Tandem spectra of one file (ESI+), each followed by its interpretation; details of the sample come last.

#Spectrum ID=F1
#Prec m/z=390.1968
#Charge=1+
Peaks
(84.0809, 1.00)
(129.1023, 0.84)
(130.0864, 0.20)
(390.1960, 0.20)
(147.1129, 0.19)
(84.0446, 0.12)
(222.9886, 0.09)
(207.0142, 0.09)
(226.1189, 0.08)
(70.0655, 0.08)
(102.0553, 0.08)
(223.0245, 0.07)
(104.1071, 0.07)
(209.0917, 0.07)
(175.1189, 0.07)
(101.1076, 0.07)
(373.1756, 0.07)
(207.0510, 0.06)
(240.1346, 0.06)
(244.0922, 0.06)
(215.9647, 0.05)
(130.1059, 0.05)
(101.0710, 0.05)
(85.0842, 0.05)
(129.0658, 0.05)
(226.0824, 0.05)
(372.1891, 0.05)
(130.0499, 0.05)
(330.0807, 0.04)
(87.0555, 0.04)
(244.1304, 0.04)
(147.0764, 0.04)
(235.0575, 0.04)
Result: Tentatively Lys-Asn-Glu, NCCCCC(N)C(=O)NC(CC(N)=O)C(=O)NC(CCC(=O)O)C(=O)O or a related isomer (C15H27N5O7, [M+H]+). Observed at 13 s.

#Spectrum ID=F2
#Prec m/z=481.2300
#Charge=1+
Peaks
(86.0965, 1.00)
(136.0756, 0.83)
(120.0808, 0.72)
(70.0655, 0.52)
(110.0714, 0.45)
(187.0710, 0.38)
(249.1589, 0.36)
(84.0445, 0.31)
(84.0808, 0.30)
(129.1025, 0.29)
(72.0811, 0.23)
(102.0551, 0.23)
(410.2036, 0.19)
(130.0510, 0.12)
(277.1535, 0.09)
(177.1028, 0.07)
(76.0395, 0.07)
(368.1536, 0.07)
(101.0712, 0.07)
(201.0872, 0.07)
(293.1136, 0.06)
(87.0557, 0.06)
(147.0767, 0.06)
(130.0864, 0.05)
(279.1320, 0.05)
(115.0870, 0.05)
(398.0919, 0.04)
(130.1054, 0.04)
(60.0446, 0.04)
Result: C22H33N4O8+; most likely C22H32N4O8 as [M+H]+. No structure assigned. Class: Polypeptides. Observed at 39 s.

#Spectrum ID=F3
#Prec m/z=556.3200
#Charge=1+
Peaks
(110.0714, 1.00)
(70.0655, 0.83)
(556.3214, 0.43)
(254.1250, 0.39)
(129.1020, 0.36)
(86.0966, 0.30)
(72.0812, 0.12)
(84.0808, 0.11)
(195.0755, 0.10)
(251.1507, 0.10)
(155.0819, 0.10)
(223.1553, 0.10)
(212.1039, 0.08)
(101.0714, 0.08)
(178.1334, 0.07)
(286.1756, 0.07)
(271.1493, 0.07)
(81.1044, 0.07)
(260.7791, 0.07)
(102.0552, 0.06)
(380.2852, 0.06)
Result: Fragments with one fitting formula: 110.0714 C5H8N3+, 86.0966 C5H12N+, 70.0655 C4H8N+. Observed at 41 s.

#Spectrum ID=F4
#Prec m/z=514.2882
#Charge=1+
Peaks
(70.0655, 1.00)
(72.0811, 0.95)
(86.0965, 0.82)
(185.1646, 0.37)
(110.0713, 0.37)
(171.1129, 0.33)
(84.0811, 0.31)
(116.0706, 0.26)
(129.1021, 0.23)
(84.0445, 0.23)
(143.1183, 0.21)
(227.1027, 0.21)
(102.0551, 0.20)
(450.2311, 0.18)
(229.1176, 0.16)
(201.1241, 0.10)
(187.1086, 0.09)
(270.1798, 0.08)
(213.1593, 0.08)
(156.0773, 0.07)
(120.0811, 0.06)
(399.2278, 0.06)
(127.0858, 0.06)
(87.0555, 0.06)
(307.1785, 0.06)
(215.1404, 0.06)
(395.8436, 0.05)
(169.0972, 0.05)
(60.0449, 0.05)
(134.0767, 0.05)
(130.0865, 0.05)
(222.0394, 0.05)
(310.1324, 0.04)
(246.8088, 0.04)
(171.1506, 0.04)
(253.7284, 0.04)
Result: Fragments with one fitting formula: 86.0965 C5H12N+, 72.0811 C4H10N+, 70.0655 C4H8N+. Observed at 120 s.

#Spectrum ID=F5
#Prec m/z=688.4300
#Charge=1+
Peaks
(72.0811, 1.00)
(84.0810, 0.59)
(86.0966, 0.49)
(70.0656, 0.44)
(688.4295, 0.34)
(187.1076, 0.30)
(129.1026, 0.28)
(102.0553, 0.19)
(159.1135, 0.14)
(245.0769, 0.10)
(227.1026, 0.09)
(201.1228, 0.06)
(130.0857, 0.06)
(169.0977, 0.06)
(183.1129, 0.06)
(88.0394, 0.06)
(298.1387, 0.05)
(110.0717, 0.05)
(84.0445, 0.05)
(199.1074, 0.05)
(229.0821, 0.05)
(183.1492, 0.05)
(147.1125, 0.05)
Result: Fragments with one fitting formula: 86.0966 C5H12N+, 84.0810 C5H10N+, 72.0811 C4H10N+. Observed at 126 s.

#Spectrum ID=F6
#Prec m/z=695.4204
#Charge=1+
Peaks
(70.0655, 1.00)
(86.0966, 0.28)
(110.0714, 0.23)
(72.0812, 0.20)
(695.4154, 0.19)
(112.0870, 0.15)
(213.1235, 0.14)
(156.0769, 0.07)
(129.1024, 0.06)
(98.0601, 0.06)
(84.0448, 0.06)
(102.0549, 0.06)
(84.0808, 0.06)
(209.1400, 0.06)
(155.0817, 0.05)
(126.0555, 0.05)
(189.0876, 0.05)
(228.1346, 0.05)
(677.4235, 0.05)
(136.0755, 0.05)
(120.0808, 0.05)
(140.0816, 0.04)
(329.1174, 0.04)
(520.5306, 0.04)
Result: Fragments with one fitting formula: 110.0714 C5H8N3+, 86.0966 C5H12N+, 70.0655 C4H8N+. Observed at 131 s.

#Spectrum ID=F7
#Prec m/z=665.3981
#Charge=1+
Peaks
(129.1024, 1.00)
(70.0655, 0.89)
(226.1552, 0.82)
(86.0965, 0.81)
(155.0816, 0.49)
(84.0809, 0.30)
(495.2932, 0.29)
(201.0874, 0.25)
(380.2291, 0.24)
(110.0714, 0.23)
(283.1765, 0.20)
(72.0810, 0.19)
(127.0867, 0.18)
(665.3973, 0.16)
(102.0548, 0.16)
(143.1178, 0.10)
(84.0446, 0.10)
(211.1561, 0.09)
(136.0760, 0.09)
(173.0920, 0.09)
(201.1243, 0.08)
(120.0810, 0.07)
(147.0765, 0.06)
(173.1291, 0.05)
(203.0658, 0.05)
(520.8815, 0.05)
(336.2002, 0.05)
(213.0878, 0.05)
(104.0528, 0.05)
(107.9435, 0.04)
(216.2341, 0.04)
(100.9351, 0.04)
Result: Tentative composition C31H53N8O8+. Observed at 131 s.

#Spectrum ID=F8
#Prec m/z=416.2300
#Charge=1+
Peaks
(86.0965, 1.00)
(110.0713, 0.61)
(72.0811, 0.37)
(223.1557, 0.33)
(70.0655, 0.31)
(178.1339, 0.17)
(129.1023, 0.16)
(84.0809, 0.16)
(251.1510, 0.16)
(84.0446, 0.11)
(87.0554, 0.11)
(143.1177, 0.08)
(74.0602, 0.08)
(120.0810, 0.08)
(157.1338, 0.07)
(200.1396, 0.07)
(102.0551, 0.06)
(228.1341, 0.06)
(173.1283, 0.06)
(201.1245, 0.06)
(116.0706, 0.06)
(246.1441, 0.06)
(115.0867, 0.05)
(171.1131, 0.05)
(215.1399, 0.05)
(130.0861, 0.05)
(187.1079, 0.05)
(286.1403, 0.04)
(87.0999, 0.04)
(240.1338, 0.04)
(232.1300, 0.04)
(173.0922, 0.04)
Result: Tentatively CC(C)CC(NC(=O)C(N)Cc1cnc[nH]1)C(=O)NC(Cc1ccccc1)C(=O)O or a related isomer (C21H29N5O4, [M+H]+). Class: Polypeptides. Observed at 133 s.
Structure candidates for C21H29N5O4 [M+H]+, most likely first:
  0.04 CC(C)CC(N)C(=O)NC(Cc1cnc[nH]1)C(=O)NC(Cc1ccccc1)C(=O)O
  0.04 CC(C)CC(NC(=O)C(N)Cc1cnc[nH]1)C(=O)NC(Cc1ccccc1)C(=O)O
  0.03 CCC(C)C(NC(=O)C(N)Cc1cnc[nH]1)C(=O)NC(Cc1ccccc1)C(=O)O
  0.89 none of these

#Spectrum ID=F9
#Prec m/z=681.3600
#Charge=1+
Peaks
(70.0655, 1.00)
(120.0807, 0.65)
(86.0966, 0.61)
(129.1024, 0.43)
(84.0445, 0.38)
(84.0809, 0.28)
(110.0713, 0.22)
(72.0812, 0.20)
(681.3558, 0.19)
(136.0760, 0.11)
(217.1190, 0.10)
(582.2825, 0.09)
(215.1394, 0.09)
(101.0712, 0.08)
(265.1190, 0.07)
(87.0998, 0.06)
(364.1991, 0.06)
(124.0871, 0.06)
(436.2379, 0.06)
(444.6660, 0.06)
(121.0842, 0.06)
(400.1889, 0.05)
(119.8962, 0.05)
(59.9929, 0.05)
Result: Tentative composition C30H49N8O10+. Another ion of the same compound would help confirm this. Observed at 140 s.

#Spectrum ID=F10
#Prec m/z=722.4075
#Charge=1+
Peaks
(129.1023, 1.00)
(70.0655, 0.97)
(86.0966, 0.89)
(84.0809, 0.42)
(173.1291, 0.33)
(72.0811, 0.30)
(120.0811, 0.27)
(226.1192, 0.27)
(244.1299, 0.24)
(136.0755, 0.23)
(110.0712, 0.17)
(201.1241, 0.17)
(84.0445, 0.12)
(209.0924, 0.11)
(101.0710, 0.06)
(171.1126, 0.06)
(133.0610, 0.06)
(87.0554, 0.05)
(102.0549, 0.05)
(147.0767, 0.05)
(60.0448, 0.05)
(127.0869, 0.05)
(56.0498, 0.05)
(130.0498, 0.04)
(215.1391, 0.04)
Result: Tentative composition C34H56N7O10+. Another ion of the same compound would help confirm this. Observed at 183 s.

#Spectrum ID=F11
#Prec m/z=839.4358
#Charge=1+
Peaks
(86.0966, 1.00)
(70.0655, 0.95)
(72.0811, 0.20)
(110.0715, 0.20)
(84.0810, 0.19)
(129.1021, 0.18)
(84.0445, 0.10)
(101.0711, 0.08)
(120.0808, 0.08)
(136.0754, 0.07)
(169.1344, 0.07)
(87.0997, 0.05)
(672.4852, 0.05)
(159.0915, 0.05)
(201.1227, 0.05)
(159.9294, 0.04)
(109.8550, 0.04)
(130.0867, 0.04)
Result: Fragments with one fitting formula: 86.0966 C5H12N+, 72.0811 C4H10N+, 70.0655 C4H8N+. Observed at 188 s.

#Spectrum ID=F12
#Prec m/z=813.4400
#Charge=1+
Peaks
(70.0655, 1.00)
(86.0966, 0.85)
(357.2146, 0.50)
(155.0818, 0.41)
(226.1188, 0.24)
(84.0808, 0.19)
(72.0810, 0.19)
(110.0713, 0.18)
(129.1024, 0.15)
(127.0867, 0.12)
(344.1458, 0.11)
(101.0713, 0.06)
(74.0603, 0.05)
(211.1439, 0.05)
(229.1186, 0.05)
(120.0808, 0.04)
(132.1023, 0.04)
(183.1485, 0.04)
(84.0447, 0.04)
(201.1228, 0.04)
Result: Tentative composition C36H61N8O13+. Observed at 194 s.

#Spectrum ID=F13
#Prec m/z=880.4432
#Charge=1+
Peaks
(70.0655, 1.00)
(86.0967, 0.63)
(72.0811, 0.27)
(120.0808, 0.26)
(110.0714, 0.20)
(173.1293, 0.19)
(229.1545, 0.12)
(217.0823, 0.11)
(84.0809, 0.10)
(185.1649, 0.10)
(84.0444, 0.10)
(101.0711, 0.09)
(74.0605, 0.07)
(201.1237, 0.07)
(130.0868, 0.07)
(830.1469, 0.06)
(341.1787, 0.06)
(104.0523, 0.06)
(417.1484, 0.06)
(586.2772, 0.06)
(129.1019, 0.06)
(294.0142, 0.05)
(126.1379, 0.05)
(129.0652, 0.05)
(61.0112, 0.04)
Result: Fragments with one fitting formula: 86.0967 C5H12N+, 72.0811 C4H10N+, 70.0655 C4H8N+. Observed at 196 s.

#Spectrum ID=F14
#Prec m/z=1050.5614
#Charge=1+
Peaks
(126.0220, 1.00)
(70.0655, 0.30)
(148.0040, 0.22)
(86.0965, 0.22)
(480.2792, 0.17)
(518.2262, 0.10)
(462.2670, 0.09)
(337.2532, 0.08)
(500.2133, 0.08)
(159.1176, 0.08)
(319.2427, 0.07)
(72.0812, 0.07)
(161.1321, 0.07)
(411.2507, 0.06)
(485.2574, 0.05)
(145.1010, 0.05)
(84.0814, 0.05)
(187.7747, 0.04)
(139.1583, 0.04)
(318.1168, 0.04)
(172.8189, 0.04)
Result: Fragments with one fitting formula: 159.1176 C12H15+, 86.0965 C5H12N+, 70.0655 C4H8N+. Observed at 224 s.

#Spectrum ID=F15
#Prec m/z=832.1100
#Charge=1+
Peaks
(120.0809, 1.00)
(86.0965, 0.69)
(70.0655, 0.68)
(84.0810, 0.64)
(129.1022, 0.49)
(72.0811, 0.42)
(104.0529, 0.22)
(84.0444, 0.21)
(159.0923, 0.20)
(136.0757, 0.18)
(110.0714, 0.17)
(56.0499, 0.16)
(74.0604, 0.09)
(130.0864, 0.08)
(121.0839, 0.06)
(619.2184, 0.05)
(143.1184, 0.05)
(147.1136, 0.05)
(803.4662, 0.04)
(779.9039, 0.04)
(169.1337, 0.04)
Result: Fragments with one fitting formula: 120.0809 C8H10N+, 86.0965 C5H12N+, 70.0655 C4H8N+. Observed at 232 s.

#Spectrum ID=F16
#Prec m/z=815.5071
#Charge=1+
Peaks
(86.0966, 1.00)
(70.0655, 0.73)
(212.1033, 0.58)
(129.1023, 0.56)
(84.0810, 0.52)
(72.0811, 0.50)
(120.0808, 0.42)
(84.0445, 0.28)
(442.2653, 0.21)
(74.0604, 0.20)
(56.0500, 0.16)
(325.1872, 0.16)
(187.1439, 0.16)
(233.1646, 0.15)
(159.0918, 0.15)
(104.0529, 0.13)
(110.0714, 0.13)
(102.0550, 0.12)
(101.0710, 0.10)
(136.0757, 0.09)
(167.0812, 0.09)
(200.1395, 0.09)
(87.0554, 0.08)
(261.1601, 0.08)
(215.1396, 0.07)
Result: Fragments with one fitting formula: 86.0966 C5H12N+, 84.0810 C5H10N+, 70.0655 C4H8N+. Observed at 237 s.

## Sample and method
Organism or sample type: Mus musculus
Acquired on: Q Exactive
Study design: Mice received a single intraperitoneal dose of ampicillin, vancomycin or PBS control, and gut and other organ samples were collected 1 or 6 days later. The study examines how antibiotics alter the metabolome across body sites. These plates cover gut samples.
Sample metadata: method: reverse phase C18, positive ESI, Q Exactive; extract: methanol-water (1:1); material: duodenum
Dataset: ABX 3D Mouse Plates 1-16
Tags: 3DMouse
